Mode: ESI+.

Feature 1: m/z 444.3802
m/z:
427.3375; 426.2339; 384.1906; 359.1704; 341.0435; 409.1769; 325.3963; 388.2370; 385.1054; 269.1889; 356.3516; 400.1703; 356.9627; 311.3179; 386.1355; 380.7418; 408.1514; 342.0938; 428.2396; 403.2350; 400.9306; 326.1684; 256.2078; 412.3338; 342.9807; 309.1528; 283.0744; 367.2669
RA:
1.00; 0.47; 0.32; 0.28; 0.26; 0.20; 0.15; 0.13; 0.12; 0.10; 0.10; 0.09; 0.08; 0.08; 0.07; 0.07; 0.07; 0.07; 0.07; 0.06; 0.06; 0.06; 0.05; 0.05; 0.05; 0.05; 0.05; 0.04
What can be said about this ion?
Reads as siloxane background ion. This scan alone may not settle the call. Eluted at 611 s.

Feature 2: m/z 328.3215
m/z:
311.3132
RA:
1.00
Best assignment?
Ion formula C20H42NO2+; adduct and structure open. This scan alone may not settle the call. Much of the strong signal is not assigned to this ion. Eluted at 642 s.

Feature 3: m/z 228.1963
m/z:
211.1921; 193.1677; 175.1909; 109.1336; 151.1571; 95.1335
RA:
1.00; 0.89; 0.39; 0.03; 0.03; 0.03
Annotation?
Best ion formula, uncertain: C13H26NO2+. This scan alone may not settle the call. Much of the strong signal is not assigned to this ion. Eluted at 580 s.

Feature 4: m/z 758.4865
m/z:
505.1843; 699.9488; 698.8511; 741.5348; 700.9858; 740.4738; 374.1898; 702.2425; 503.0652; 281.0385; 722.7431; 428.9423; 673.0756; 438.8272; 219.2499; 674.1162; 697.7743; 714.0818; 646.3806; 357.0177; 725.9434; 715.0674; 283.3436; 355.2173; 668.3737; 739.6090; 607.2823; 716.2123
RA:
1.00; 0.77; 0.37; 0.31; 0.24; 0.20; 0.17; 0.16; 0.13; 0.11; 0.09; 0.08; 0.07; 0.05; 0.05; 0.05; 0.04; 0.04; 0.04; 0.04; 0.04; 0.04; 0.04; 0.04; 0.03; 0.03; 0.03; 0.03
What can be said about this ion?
Best ion formula, uncertain: C44H64N5O6+. Another ion of the same compound would help confirm this. Eluted at 636 s.

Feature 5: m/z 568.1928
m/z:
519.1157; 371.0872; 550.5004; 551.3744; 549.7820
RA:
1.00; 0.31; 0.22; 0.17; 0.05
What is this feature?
Reads as siloxane background ion. This scan alone may not settle the call. Eluted at 667 s.

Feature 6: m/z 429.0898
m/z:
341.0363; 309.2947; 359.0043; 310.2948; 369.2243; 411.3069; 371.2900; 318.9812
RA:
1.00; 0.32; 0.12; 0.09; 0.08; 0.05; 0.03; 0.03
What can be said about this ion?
Reads as siloxane background ion. This scan alone may not settle the call. Eluted at 564 s.

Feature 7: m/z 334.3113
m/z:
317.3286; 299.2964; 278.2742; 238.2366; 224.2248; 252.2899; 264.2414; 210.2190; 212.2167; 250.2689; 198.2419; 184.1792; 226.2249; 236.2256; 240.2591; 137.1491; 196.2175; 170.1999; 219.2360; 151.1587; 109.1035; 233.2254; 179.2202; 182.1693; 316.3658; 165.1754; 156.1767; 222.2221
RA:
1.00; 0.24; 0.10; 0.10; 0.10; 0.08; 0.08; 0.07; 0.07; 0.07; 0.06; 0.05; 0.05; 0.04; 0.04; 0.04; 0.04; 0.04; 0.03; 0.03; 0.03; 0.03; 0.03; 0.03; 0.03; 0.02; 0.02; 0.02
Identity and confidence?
Ion formula C22H40NO+; adduct and structure open. This scan alone may not settle the call. Much of the strong signal is not assigned to this ion. Eluted at 628 s.

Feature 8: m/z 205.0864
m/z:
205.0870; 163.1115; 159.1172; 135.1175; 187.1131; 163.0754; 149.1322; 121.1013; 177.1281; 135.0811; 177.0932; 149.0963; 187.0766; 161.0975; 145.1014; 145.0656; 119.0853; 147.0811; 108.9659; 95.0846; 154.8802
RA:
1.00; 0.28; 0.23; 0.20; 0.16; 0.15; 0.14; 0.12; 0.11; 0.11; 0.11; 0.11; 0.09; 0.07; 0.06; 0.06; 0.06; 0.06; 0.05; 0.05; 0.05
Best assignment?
Best ion formula, uncertain: C12H13O3+. This scan alone may not settle the call. Eluted at 564 s.

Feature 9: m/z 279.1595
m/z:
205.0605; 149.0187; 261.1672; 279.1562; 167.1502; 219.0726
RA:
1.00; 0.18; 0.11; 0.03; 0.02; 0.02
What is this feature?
Best ion formula, uncertain: C16H23O4+. Much of the strong signal is not assigned to this ion. Eluted at 643 s.

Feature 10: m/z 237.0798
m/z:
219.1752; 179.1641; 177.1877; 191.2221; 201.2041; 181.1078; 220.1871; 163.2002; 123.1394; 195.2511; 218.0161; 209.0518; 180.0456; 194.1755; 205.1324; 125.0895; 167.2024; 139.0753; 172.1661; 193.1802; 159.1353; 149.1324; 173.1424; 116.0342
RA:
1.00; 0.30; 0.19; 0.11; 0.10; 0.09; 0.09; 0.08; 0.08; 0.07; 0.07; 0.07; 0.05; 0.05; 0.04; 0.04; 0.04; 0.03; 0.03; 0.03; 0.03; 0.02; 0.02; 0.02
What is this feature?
Best ion formula, uncertain: C12H14ClN2O+. This scan alone may not settle the call. Much of the strong signal is not assigned to this ion. Eluted at 607 s.

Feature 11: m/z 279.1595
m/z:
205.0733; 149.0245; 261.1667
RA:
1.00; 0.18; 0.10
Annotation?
Likely formula C16H22O4 ([M+H]+, ion C16H23O4+). Much of the strong signal is not assigned to this ion. Eluted at 609 s.

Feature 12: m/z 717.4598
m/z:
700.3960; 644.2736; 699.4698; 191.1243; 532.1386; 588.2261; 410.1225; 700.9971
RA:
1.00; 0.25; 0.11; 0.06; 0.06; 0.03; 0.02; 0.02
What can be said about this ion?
Best ion formula, uncertain: C42H61N4O6+. This scan alone may not settle the call. Much of the strong signal is not assigned to this ion. Eluted at 632 s.

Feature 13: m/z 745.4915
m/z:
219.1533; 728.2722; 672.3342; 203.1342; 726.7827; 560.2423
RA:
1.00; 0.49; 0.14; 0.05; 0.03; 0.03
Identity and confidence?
Best ion formula, uncertain: C44H65N4O6+. Another ion of the same compound would help confirm this. Much of the strong signal is not assigned to this ion. Eluted at 662 s.

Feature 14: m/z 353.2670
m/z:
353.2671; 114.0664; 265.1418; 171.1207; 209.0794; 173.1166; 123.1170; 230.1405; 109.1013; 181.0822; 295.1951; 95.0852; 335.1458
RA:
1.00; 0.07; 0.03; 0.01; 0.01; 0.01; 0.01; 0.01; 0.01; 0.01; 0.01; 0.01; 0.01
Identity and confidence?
Best ion formula, uncertain: C19H38NaO4+. Another ion of the same compound would help confirm this. Eluted at 574 s.

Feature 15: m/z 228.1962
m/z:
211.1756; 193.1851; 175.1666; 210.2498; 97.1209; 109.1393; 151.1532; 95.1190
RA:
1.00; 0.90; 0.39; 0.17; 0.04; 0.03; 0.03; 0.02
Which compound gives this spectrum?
Ion formula C13H26NO2+; adduct and structure open. This scan alone may not settle the call. Much of the strong signal is not assigned to this ion. Eluted at 614 s.

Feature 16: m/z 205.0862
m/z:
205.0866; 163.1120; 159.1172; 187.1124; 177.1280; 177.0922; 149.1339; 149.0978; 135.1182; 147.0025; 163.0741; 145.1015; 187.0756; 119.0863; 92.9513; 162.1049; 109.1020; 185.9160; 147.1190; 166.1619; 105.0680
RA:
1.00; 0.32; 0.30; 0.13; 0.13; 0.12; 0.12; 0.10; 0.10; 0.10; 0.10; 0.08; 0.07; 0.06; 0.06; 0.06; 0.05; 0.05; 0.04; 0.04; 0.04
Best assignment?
Best ion formula, uncertain: C12H13O3+. This scan alone may not settle the call. Eluted at 649 s.

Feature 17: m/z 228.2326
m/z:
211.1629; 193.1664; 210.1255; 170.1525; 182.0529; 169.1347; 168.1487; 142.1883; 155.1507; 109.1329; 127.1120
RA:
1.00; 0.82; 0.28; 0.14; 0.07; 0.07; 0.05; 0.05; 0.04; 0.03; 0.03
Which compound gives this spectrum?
Best ion formula, uncertain: C14H30NO+. Eluted at 591 s.

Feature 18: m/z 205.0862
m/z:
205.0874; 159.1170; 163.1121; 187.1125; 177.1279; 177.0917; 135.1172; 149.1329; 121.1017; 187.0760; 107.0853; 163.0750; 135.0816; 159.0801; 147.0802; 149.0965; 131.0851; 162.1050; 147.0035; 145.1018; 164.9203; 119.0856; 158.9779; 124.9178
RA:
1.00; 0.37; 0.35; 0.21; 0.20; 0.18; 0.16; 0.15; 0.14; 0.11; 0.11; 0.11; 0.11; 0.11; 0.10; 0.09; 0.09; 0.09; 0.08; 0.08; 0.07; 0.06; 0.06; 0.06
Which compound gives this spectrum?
Best ion formula, uncertain: C12H13O3+. This scan alone may not settle the call. Eluted at 585 s.

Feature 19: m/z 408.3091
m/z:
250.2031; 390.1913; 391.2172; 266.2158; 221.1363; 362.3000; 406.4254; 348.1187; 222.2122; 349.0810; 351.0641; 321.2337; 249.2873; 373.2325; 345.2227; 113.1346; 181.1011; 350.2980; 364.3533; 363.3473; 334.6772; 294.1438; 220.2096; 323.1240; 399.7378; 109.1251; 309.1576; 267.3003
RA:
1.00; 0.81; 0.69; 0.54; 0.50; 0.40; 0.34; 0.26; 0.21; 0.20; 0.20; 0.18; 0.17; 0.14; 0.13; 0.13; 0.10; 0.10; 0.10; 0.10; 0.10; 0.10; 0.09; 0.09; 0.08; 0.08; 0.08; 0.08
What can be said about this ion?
Best ion formula, uncertain: C22H43NNaO4+. Another ion of the same compound would help confirm this. Much of the strong signal is not assigned to this ion. Eluted at 587 s.

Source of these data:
Mass spectrometer: LTQ Velos ETD
Method: lipidomics LC-MS/MS positive mode
Run type: pooled QC
Title: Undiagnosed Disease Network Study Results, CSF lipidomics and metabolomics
